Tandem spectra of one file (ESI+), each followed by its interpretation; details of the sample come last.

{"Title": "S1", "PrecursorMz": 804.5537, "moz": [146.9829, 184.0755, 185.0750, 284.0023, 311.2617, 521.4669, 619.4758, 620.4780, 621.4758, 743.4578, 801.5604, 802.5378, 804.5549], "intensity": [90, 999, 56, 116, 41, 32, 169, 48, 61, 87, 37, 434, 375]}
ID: Lipid PC 38:7 (C46H78NO8P, [M+H]+); chains and positions are not fixed. A better scan would help confirm this. Observed at 10.6 min.

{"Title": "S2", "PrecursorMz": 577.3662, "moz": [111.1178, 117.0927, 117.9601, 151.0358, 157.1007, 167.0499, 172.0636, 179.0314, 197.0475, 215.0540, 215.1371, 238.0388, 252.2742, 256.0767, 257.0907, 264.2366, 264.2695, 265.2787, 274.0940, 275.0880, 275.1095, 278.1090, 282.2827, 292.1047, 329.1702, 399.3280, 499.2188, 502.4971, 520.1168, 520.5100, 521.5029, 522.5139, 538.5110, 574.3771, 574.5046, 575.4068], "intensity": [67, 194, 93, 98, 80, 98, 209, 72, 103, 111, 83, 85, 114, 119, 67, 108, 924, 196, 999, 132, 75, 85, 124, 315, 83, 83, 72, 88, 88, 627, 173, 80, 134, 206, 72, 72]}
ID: Fragments with one fitting formula: 117.0927 C6H13O2+, 111.1178 C8H15+. No confident formula. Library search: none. Observed at 10.7 min.

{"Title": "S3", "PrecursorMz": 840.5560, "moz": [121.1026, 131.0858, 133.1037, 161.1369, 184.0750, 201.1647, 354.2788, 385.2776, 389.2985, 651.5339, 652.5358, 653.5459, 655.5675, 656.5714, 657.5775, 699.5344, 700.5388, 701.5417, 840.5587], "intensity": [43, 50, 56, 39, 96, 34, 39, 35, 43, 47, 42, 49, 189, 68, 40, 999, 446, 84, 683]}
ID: Ion formula probably C49H79NO8P+. A better scan would help confirm this. Observed at 10.7 min.

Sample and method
Sample origin: Mus musculus
Instrument: Bruker impact HD (Q-TOF)
This injection: time: embryonic day 17.5; material: fetal brain
Title: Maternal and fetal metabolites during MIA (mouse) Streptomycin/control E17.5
